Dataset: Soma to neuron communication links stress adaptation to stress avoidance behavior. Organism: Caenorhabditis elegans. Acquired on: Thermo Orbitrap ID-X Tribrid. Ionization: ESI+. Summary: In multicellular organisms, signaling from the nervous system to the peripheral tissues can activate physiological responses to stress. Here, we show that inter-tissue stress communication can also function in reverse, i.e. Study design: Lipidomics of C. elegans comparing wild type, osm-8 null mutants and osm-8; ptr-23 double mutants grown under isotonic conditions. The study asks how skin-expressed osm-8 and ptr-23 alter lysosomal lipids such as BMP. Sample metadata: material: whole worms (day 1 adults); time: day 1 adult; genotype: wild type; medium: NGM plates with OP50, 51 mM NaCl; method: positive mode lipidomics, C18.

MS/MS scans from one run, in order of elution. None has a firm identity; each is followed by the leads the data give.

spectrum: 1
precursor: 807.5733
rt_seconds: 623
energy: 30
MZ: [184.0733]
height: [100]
Likely the lipid PC 38:6 (C46H80NO8P, [M+H]+). The selected precursor is its M+1 isotope peak. Confidence 0.81.

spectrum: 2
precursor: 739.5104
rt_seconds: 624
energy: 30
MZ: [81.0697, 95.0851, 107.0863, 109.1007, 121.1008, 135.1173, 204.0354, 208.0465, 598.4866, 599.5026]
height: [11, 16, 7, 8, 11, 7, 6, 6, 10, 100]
Best ion formula, uncertain: C41H73NO8P+. Likely class: Glycerophospholipids. The selected precursor is its M+1 isotope peak. Confidence 0.86.

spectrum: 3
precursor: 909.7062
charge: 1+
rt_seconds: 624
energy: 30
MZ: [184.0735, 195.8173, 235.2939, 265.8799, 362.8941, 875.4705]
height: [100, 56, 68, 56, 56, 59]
Best ion formula, uncertain: C52H98N2O8P+. A better scan would help confirm this. Much of the strong signal is not assigned to this ion.

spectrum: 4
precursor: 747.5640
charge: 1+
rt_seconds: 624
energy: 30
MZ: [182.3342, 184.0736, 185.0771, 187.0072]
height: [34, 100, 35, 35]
Likely formula C40H76NO8P ([M+NH4]+, ion C40H80N2O8P+).

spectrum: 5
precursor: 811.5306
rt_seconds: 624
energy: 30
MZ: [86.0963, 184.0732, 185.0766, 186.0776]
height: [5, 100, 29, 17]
Ion formula C44H77NO10P+; adduct and structure open. Likely class: Glycerophospholipids. The selected precursor is its M+1 isotope peak. Confidence 0.97. The spectrum may be mixed.

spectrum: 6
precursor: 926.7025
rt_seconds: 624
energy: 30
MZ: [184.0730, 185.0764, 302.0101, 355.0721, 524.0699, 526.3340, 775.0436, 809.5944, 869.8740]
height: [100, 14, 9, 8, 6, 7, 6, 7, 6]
Likely the lipid PC 44:5;O (C52H94NO9P, [M+NH4]+). The selected precursor is its M+1 isotope peak. Confidence 0.70.

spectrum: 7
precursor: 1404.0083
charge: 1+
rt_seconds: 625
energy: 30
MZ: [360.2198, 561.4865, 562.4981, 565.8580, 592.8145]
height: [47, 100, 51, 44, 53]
Best ion formula, uncertain: C76H145N2O16P2+. This ion alone may not settle the call. Much of the strong signal is not assigned to this ion.

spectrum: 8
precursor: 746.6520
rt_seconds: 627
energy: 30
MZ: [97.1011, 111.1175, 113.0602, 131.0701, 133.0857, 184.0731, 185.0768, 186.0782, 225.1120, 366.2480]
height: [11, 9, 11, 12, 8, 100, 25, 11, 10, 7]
By mass alone: 133.0857 C6H13O3+, 131.0701 C6H11O3+, 97.1011 C7H13+.
